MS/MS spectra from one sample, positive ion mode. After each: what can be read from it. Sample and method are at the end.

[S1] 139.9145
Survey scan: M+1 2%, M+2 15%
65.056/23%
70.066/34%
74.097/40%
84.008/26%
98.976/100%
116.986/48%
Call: No formula scored well. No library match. Retention 11.9 min. CE 30.

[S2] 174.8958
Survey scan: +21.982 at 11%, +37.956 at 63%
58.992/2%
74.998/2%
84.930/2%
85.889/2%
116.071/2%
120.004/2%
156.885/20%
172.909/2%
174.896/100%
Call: Reads as inorganic or metal-containing ion. Estimated probability 0.65. Retention 11.9 min. CE 30.

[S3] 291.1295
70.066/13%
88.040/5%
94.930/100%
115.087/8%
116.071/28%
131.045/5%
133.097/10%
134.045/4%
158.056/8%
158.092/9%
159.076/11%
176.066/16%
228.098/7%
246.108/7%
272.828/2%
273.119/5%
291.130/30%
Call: [M+H]+ of C10H18N4O6, probably Argininosuccinic acid, N=C(NCCCC(N)C(=O)O)NC(CC(=O)O)C(=O)O. Some main peaks are unassigned, so the spectrum may be mixed. The spectrum may be mixed. Retention 11.9 min. CE 30.

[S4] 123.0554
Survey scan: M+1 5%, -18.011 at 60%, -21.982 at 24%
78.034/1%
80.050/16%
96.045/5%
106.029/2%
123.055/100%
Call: [M+H]+ of C6H6N2O; best candidate, uncertain: Nicotinamide, NC(=O)c1cccnc1. Class: Pyridines and derivatives. Estimated probability 0.64. Retention 11.9 min. CE 30.
Possible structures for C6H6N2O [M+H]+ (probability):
  Nicotinamide, NC(=O)c1cccnc1 (0.64)
  other (0.36)
Peaks:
  m/z 123.055 precursor
  m/z 106.029 C6H4NO+
  m/z 96.045 C5H6NO+
  m/z 80.050 C5H6N+
  m/z 78.034 C5H4N+

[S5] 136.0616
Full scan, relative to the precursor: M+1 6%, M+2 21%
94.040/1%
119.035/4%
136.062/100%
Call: The ion is C5H6N5+. May be an in-source fragment. Estimated probability 1.00. Retention 11.8 min. CE 30.
Peaks:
  m/z 136.062 precursor
  m/z 119.035 C5H3N4+
  m/z 94.040 C4H4N3+

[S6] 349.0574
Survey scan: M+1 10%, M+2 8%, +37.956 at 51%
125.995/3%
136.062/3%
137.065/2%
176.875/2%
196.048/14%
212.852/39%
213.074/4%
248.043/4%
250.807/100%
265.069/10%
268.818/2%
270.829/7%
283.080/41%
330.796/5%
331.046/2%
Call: Ion formula probably C9H18KN4O6S+. Another ion of the same compound would help confirm this. Some main peaks are unassigned, so the spectrum may be mixed. Retention 11.9 min. CE 30.

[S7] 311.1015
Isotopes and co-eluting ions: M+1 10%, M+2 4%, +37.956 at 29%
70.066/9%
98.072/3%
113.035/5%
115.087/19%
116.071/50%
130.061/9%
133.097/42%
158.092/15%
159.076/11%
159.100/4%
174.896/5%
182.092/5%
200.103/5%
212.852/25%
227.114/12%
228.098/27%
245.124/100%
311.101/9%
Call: Ion C9H19N4O6S+, likely [M+H]+ of C9H18N4O6S; structure open. Class: Carboxylic acids and derivatives. Estimated probability 0.88. Retention 11.9 min. CE 30.
Possible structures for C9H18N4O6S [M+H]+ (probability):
  N=C(NCCCC(N)C(=O)O)NC(CS(=O)O)C(=O)O (in silico) (0.12)
  other (0.88)
Peaks:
  m/z 311.101 precursor
  m/z 245.124 C9H17N4O4+
  m/z 228.098 C9H14N3O4+
  m/z 227.114 C9H15N4O3+
  m/z 200.103 C8H14N3O3+
  m/z 182.092 C8H12N3O2+
  m/z 159.076 C6H11N2O3+
  m/z 158.092 C6H12N3O2+
  m/z 133.097 C5H13N2O2+
  m/z 130.061 C4H8N3O2+
  m/z 116.071 C5H10NO2+
  m/z 115.087 C5H11N2O+
  m/z 113.035 C4H5N2O2+
  m/z 70.066 C4H8N+

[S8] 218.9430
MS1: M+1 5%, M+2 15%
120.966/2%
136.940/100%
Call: Probably not a sample metabolite as such: salt cluster ion, C2H6O6PNaK+. Estimated probability 0.97. Retention 12.0 min. CE 30.

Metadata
Organism or sample type: Mus musculus
Mass spectrometer: Thermo Q Exactive HF-X Orbitrap
Method: HILIC positive mode
Treatment: fasting 18 h
Material: Liver
Genotype: hepatic Pptc7 knockout
Extract: acetonitrile/methanol/water 4/4/2
Title: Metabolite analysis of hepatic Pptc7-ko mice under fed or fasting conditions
